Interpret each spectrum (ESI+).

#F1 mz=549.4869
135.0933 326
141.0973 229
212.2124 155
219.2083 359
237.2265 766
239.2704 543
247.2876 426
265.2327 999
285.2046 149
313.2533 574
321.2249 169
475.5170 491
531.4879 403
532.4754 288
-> Composition C35H65O4+; not identified further. This scan alone may not settle the call. tR 66.7 min.

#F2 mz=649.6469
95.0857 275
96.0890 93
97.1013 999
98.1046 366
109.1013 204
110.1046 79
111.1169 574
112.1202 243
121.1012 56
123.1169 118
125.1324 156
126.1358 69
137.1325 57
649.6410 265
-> Fragments with one fitting formula: 137.1325 C10H17+, 125.1324 C9H17+, 123.1169 C9H15+, 121.1012 C9H13+, 111.1169 C8H15+, 109.1013 C8H13+, 97.1013 C7H13+, 95.0857 C7H11+. tR 67.4 min.

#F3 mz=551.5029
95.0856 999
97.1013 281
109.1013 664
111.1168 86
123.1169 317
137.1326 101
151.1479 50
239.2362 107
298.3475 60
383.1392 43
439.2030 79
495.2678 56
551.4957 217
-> Composition C35H67O4+; not identified further. Confidence 1.00. tR 67.9 min.
Fragment ions: 239.2362: C16H31O+ | 151.1479: C11H19+ | 137.1326: C10H17+ | 123.1169: C9H15+ | 111.1168: C8H15+ | 109.1013: C8H13+ | 97.1013: C7H13+ | 95.0856: C7H11+

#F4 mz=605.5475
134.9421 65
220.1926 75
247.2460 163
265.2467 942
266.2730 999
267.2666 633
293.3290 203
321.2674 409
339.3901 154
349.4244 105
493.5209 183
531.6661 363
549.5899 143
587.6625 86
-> Composition C39H73O4+; not identified further. This scan alone may not settle the call. tR 68.1 min.

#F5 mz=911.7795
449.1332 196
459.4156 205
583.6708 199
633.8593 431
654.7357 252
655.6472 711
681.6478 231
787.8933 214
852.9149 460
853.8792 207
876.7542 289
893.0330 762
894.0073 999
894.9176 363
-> Ion formula probably C57H103N2O6+. Another ion of the same compound would help confirm this. tR 68.5 min.

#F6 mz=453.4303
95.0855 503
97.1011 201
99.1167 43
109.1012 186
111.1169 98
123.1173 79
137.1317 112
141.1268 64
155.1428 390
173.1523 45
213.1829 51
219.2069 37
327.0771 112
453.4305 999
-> Ion formula probably C29H57O3+. Confidence 0.56. tR 68.5 min.
Fragment ions: 453.4305: C29H57O3+ (precursor) | 155.1428: C10H19O+ | 141.1268: C9H17O+ | 137.1317: C10H17+ | 123.1173: C9H15+ | 111.1169: C8H15+ | 109.1012: C8H13+ | 99.1167: C7H15+ | 97.1011: C7H13+ | 95.0855: C7H11+

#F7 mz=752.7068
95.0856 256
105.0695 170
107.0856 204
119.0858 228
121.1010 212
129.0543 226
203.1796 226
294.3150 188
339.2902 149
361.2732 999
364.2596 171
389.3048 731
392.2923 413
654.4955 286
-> Fragments with one fitting formula: 121.1010 C9H13+, 119.0858 C9H11+, 107.0856 C8H11+, 105.0695 C8H9+, 95.0856 C7H11+. tR 68.7 min.

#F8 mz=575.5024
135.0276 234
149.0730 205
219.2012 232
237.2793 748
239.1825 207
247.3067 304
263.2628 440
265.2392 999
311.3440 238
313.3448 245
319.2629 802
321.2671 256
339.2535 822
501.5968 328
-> Ion formula probably C37H67O4+. tR 69.1 min.

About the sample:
Species: Homo sapiens
MS platform: LTQ Orbitrap Velos
Time: 12 h
Treatment: pandemic H1N1 influenza virus (Cal04)
Strain: Calu-3
Extract: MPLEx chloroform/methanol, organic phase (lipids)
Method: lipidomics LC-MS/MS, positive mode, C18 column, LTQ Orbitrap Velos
Material: cultured lung cells, lipid extract
Data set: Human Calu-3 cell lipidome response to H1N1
Keywords: omics, lipidomics, H7N9
